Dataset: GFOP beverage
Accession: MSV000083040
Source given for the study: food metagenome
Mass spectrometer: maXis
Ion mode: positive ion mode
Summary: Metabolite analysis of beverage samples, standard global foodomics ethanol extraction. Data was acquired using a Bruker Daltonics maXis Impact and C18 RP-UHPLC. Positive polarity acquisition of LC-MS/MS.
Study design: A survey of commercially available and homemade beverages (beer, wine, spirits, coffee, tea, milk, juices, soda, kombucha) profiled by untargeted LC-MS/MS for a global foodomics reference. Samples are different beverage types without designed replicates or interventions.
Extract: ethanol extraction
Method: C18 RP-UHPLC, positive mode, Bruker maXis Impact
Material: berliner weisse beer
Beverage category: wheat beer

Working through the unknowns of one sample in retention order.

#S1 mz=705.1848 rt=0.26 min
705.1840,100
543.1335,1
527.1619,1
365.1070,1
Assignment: Ion formula probably C27H38NaO20+.
Possible structures for C27H38O20 [M+Na]+ (probability): O=C(C=Cc1cc(O)c(O)cc1O)OCC1OC(OC2(CO)OC(CO)C(O)C2O)C(O)C(O)C1OC1OC(CO)C(O)C(O)C1O (in silico) (0.12); none of these (0.88)

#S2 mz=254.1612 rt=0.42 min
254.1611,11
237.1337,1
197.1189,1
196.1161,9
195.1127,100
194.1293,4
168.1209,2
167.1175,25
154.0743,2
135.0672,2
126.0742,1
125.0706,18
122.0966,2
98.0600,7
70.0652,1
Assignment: [M+H]+ of C11H19N5O2; a weak lead is Verpacamide A, NC(N)=NCCCC1NC(=O)C2CCCN2C1=O or something close to it. Class: Carboxylic acids and derivatives.
Peak formulas, by exact mass: m/z 98.0600 C5H8NO+; m/z 125.0706 C6H9N2O+; m/z 167.1175 C9H15N2O+ (loss of C2H5N3O); m/z 194.1293 C10H16N3O+ (loss of CH4N2O); m/z 195.1127 C10H15N2O2+ (loss of CH5N3); m/z 254.1611 C11H20N5O2+ precursor
Possible structures for C11H19N5O2 [M+H]+ (probability): Verpacamide A, NC(N)=NCCCC1NC(=O)C2CCCN2C1=O (0.58); none of these (0.42)

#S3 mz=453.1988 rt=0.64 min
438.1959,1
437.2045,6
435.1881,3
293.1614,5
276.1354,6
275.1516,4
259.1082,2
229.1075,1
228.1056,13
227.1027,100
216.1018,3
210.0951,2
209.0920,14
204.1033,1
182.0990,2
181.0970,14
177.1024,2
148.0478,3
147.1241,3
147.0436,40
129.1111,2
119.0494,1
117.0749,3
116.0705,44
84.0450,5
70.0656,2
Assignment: Ion formula probably C20H29N4O8+.
Peak formulas, by exact mass: m/z 84.0450 C4H6NO+; m/z 116.0705 C5H10NO2+; m/z 147.0436 C9H7O2+; m/z 181.0970 C9H13N2O2+; m/z 209.0920 C10H13N2O3+; m/z 227.1027 C10H15N2O4+; m/z 276.1354 C14H18N3O3+

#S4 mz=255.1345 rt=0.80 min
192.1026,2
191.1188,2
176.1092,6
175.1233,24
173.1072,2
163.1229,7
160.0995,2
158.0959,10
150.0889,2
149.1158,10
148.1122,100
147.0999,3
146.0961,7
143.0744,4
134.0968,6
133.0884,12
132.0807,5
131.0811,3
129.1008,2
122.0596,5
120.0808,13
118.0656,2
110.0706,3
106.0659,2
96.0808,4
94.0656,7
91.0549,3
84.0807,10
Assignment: C12H19N2O4+; most likely C12H18N2O4 as [M+H]+. No structure assigned.
Peak formulas, by exact mass: m/z 84.0807 C5H10N+; m/z 94.0656 C6H8N+; m/z 96.0808 C6H10N+; m/z 120.0808 C8H10N+; m/z 122.0596 C7H8NO+; m/z 132.0807 C9H10N+; m/z 134.0968 C9H12N+; m/z 146.0961 C10H12N+; m/z 148.1122 C10H14N+; m/z 158.0959 C11H12N+ (loss of CH7NO4); m/z 163.1229 C10H15N2+ (loss of C2H4O4); m/z 175.1233 C11H15N2+ (loss of CH4O4)
Possible structures for C12H18N2O4 [M+H]+ (probability): pyrraline, NC(CCCCn1c(C=O)ccc1CO)C(=O)O (0.30); none of these (0.70)

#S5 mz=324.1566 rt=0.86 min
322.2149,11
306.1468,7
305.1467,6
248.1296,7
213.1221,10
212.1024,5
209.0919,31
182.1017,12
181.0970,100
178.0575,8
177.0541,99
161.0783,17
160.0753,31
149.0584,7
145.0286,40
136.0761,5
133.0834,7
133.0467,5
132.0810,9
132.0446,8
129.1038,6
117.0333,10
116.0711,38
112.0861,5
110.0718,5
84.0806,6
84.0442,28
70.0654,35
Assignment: C15H22N3O5+; most likely C15H21N3O5 as [M+H]+. No structure assigned.
Peak formulas, by exact mass: m/z 70.0654 C4H8N+; m/z 84.0442 C4H6NO+; m/z 84.0806 C5H10N+; m/z 110.0718 C5H8N3+; m/z 112.0861 C5H10N3+; m/z 116.0711 C5H10NO2+; m/z 117.0333 C8H5O+; m/z 129.1038 C6H13N2O+; m/z 132.0446 C8H6NO+; m/z 132.0810 C9H10N+; m/z 136.0761 C8H10NO+; m/z 145.0286 C9H5O2+; m/z 160.0753 C10H10NO+; m/z 177.0541 C10H9O3+; m/z 181.0970 C9H13N2O2+; m/z 209.0919 C10H13N2O3+; m/z 212.1024 C9H14N3O3+; m/z 213.1221 C10H17N2O3+; m/z 248.1296 C14H18NO3+ (loss of CH4N2O2); m/z 306.1468 C15H20N3O4+ (loss of H2O)
Possible structures for C15H21N3O5 [M+H]+ (probability): O=C1CCC(C(=O)N2CCCC2C(=O)N2CCCC2C(=O)O)N1 (in silico) (0.22); none of these (0.78)

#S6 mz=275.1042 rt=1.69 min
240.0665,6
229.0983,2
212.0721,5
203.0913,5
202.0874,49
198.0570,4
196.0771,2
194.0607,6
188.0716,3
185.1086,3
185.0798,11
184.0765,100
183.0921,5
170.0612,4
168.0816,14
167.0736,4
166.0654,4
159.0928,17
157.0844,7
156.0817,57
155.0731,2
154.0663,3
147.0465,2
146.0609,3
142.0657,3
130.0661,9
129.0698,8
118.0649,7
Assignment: Tentative formulas, best first: C14H15N2O4+ (score 0.82, explains 94%). If right, neutral C14H14N2O4, [M+H]+. Assuming C14H15N2O4+: assigned ions: 240.0665 C14H10NO3+, 212.0721 C13H10NO2+, 202.0874 C12H12NO2+, 194.0607 C13H8NO+, 184.0765 C12H10NO+, 183.0921 C12H11N2+, 170.0612 C11H8NO+, 168.0816 C12H10N+, 159.0928 C10H11N2+, 156.0817 C11H10N+, 130.0661 C9H8N+, 129.0698 C10H9+, 118.0649 C8H8N+. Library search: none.

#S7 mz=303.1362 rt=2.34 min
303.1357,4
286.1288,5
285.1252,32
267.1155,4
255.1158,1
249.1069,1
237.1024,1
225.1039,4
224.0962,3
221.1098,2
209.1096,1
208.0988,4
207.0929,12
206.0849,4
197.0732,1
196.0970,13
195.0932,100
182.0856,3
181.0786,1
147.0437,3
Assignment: [M+H]+ of C16H18N2O4; best candidate, uncertain: Aspergillspin B, OCC(O)C(O)CC(O)c1nccc2c1[nH]c1ccccc12.
Peak formulas, by exact mass: m/z 195.0932 C13H11N2+; m/z 207.0929 C14H11N2+ (loss of C2H8O4); m/z 225.1039 C14H13N2O+ (loss of C2H6O3); m/z 285.1252 C16H17N2O3+ (loss of H2O); m/z 303.1357 C16H19N2O4+ precursor
Possible structures for C16H18N2O4 [M+H]+ (probability): Aspergillspin B, OCC(O)C(O)CC(O)c1nccc2c1[nH]c1ccccc12 (0.63); none of these (0.37)

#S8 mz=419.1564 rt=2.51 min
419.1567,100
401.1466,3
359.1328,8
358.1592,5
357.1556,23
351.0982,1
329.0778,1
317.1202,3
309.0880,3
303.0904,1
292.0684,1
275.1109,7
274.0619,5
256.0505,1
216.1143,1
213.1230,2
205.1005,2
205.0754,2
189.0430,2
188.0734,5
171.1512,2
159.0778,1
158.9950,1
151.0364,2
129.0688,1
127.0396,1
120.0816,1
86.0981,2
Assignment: Ion formula probably C16H28NaO11+. A better scan would help confirm this.

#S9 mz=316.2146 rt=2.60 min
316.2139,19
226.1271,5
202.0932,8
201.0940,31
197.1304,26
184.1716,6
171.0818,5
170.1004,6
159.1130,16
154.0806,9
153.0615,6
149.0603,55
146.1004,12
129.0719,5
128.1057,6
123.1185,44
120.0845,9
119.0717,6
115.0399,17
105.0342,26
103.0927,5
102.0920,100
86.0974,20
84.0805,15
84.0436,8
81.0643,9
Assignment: C16H30NO5+; most likely C16H29NO5 as [M+H]+. No structure assigned.
Peak formulas, by exact mass: m/z 84.0436 C4H6NO+; m/z 84.0805 C5H10N+; m/z 86.0974 C5H12N+; m/z 102.0920 C5H12NO+; m/z 105.0342 C7H5O+; m/z 115.0399 C5H7O3+; m/z 119.0717 C5H11O3+; m/z 128.1057 C7H14NO+; m/z 149.0603 C9H9O2+; m/z 171.0818 C12H11O+; m/z 316.2139 C16H30NO5+ precursor
Possible structures for C16H29NO5 [M+H]+ (probability): COC(=O)CCC(=O)OCCN1C(C)(C)CC(O)CC1(C)C (0.21); COC(=O)CCC(=O)OC1CC(C)(C)N(CCO)C(C)(C)C1 (in silico) (0.06); none of these (0.73)

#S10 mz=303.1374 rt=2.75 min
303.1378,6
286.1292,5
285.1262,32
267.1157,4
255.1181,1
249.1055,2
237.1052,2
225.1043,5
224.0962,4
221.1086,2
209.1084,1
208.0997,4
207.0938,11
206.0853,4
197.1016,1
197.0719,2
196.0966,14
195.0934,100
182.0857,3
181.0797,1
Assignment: [M+H]+ of C16H18N2O4; best candidate, uncertain: Aspergillspin B, OCC(O)C(O)CC(O)c1nccc2c1[nH]c1ccccc12. Class: Harmala alkaloids.
Peak formulas, by exact mass: m/z 195.0934 C13H11N2+; m/z 225.1043 C14H13N2O+ (loss of C2H6O3); m/z 285.1262 C16H17N2O3+ (loss of H2O)
Possible structures for C16H18N2O4 [M+H]+ (probability): Aspergillspin B, OCC(O)C(O)CC(O)c1nccc2c1[nH]c1ccccc12 (0.63); none of these (0.37)

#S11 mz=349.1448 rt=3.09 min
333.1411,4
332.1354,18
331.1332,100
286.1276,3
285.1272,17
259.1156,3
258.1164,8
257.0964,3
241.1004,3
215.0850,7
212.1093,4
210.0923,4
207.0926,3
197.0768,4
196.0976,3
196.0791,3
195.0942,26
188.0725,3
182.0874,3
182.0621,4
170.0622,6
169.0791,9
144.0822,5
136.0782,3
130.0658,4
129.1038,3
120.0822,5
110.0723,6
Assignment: Precursor loses H2O to 331.1332, CH2O2 + H2O to 285.1272. Tentative formulas, best first: C14H25N2O6S+ (score 0.18, explains 89%). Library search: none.

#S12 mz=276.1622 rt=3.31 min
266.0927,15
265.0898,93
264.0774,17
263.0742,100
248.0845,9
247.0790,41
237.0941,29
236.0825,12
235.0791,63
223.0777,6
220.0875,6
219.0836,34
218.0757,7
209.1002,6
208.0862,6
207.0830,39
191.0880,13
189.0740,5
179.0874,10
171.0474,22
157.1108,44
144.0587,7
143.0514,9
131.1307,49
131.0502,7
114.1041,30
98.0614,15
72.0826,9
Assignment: Small ions: 131.1307 C5H15N4+, 98.0614 C5H8NO+. No confident formula. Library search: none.

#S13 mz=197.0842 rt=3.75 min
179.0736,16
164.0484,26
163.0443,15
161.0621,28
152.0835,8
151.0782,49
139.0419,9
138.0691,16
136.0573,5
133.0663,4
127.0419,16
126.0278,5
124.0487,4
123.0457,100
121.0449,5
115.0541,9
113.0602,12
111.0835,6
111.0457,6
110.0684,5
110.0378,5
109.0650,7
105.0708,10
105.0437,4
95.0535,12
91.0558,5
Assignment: Precursor loses H2O to 179.0736, 2 H2O to 161.0621, CH2O2 to 151.0782. Small ions: 111.0457 C6H7O2+. No confident formula. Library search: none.

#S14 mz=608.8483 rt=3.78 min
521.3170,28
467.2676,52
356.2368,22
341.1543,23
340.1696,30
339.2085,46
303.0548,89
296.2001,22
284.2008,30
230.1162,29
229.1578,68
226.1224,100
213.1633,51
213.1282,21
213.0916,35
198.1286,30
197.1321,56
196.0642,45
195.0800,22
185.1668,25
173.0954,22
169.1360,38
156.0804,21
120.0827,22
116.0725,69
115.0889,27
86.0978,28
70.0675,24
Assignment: Small ions: 86.0978 C5H12N+. Possible markers: 86.0978 (leucine or isoleucine immonium). No confident formula. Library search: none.

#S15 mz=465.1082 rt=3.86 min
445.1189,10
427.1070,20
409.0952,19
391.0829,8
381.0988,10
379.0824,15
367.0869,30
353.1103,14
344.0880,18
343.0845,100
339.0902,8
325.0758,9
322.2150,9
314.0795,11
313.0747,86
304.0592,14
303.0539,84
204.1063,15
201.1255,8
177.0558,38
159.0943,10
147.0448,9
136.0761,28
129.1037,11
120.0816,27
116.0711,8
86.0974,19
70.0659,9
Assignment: Precursor loses C6H10O5 to 303.0539. Small ions: 129.1037 C6H13N2O+, 120.0816 C8H10N+, 116.0711 C5H10NO2+, 86.0974 C5H12N+, 70.0659 C4H8N+. Possible markers: 120.0816 (phenylalanine immonium), 86.0974 (leucine or isoleucine immonium). Tentative formulas, best first: C19H21N4O8S+ (score 0.09, explains 97%). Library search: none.

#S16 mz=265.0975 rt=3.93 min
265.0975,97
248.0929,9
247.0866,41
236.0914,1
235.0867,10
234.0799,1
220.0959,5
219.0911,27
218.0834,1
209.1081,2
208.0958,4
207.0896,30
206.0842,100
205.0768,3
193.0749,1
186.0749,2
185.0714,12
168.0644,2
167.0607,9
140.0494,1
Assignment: Likely Perlolyrine, OCc1ccc(-c2nccc3c2[nH]c2ccccc23)o1 (C16H12N2O2, [M+H]+).
Peak formulas, by exact mass: m/z 167.0607 C11H7N2+ from *c1nccc2c1[nH]c1ccccc12; m/z 185.0714 C11H9N2O+ (loss of C5H4O); m/z 219.0911 C15H11N2+ (loss of CH2O2); m/z 235.0867 C15H11N2O+ (loss of CH2O); m/z 247.0866 C16H11N2O+ (loss of H2O); m/z 265.0975 C16H13N2O2+ precursor
Possible structures for C16H12N2O2 [M+H]+ (probability): Perlolyrine, OCc1ccc(-c2nccc3c2[nH]c2ccccc23)o1 (0.74); none of these (0.26)

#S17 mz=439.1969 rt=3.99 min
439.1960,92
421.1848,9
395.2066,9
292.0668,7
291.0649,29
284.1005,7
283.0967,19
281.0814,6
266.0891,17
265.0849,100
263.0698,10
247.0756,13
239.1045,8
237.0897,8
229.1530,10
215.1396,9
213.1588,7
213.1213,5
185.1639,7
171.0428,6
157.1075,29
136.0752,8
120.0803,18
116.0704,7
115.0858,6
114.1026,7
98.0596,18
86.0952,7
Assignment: [M+H]+ of C23H26N4O5; a weak lead is NC(N)=NCCCCNC(=O)C1c2cc(C=CC(=O)O)ccc2OC1c1ccc(O)cc1 or something close to it.
Peak formulas, by exact mass: m/z 86.0952 C5H12N+; m/z 98.0596 C5H8NO+; m/z 114.1026 C5H12N3+; m/z 115.0858 C5H11N2O+; m/z 116.0704 C5H10NO2+; m/z 120.0803 C8H10N+; m/z 136.0752 C8H10NO+; m/z 157.1075 C6H13N4O+; m/z 213.1588 C11H21N2O2+; m/z 215.1396 C10H19N2O3+; m/z 229.1530 C11H21N2O3+; m/z 247.0756 C17H11O2+; m/z 263.0698 C17H11O3+; m/z 265.0849 C17H13O3+; m/z 281.0814 C17H13O4+; m/z 283.0967 C17H15O4+; m/z 291.0649 C18H11O4+; m/z 395.2066 C22H27N4O3+ (loss of CO2); m/z 421.1848 C23H25N4O4+ (loss of H2O); m/z 439.1960 C23H27N4O5+ precursor
Possible structures for C23H26N4O5 [M+H]+ (probability): NC(N)=NCCCCNC(=O)C1c2cc(C=CC(=O)O)ccc2OC1c1ccc(O)cc1 (0.38); NC(N)=NCCCCNC(=O)C=Cc1ccc2c(c1)C(C(=O)O)C(c1ccc(O)cc1)O2 (0.07); N=C(N)NCCCCNC(=O)C1C(=Cc2ccc(O)cc2)C(=O)OC1c1ccc(O)cc1 (in silico) (0.03); none of these (0.52)

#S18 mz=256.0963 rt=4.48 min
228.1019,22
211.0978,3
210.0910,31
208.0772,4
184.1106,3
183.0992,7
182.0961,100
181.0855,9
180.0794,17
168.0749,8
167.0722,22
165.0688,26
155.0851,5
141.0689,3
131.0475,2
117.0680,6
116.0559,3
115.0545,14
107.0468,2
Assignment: [M+H]+ of C15H13NO3; best candidate, uncertain: O=Cc1ccc2n1C(Cc1ccccc1)C(=O)OC2.
Peak formulas, by exact mass: m/z 115.0545 C9H7+; m/z 155.0851 C12H11+; m/z 165.0688 C13H9+ (loss of C2H5NO3); m/z 180.0794 C13H10N+ (loss of C2H4O3); m/z 182.0961 C13H12N+ (loss of C2H2O3); m/z 210.0910 C14H12NO+ (loss of CH2O2); m/z 228.1019 C14H14NO2+ (loss of CO)
Possible structures for C15H13NO3 [M+H]+ (probability): O=Cc1ccc2n1C(Cc1ccccc1)C(=O)OC2 (0.63); O=C(O)Cc1cc2c([nH]1)C(=O)c1ccccc1CC2 (0.04); none of these (0.33)

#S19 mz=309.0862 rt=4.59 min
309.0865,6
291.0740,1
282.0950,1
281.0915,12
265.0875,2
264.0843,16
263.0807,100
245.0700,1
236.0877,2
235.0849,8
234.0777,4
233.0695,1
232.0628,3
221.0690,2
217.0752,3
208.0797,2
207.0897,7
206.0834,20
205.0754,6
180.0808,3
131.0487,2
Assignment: Likely Flazin, O=C(O)c1cc2c([nH]c3ccccc32)c(-c2ccc(CO)o2)n1 (C17H12N2O4, [M+H]+). Class: Harmala alkaloids.
Peak formulas, by exact mass: m/z 205.0754 C14H9N2+; m/z 235.0849 C15H11N2O+ (loss of C2H2O3); m/z 263.0807 C16H11N2O2+ (loss of CH2O2); m/z 281.0915 C16H13N2O3+ (loss of CO); m/z 309.0865 C17H13N2O4+ precursor
Possible structures for C17H12N2O4 [M+H]+ (probability): Flazin, O=C(O)c1cc2c([nH]c3ccccc32)c(-c2ccc(CO)o2)n1 (0.81); none of these (0.19)
